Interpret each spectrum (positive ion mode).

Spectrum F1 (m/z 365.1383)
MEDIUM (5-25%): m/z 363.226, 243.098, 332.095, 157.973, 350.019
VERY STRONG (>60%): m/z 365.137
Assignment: Best ion formula, uncertain: C20H22NaO5+. Another ion of the same compound would help confirm this. RT = 3.5 min

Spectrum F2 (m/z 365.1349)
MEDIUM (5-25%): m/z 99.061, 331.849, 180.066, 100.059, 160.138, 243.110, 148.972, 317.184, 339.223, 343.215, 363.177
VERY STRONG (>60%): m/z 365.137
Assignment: Ion formula C20H22NaO5+; adduct and structure open. Another ion of the same compound would help confirm this. RT = 5.9 min

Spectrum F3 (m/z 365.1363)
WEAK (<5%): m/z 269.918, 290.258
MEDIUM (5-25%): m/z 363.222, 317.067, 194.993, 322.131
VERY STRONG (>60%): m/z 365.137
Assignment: Ion formula C20H22NaO5+; adduct and structure open. Another ion of the same compound would help confirm this. RT = 6.2 min

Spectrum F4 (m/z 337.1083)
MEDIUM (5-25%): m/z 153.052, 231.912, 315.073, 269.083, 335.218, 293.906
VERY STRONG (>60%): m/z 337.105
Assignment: Best ion formula, uncertain: C20H17O5+. May be an in-source fragment. RT = 6.4 min

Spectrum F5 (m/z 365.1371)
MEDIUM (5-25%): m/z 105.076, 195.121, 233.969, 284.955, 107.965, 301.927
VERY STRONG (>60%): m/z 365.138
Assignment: Ion formula C20H22NaO5+; adduct and structure open. Another ion of the same compound would help confirm this. RT = 8.3 min

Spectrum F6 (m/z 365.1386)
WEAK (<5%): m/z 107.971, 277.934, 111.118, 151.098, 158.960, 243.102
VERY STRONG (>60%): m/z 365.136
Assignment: Ion formula C20H22NaO5+; adduct and structure open. Another ion of the same compound would help confirm this. RT = 8.6 min

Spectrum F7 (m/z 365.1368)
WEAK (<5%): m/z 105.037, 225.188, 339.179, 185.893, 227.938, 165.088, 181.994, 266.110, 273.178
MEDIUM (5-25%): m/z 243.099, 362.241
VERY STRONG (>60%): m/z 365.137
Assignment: Best ion formula, uncertain: C20H22NaO5+. This scan alone may not settle the call. RT = 8.8 min

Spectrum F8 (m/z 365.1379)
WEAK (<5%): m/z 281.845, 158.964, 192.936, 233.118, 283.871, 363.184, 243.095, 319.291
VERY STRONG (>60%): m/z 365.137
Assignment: Best ion formula, uncertain: C20H22NaO5+. Another ion of the same compound would help confirm this. RT = 9.2 min

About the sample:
Source: Homo sapiens
Acquired on: maXis
Material: skin swab
Project: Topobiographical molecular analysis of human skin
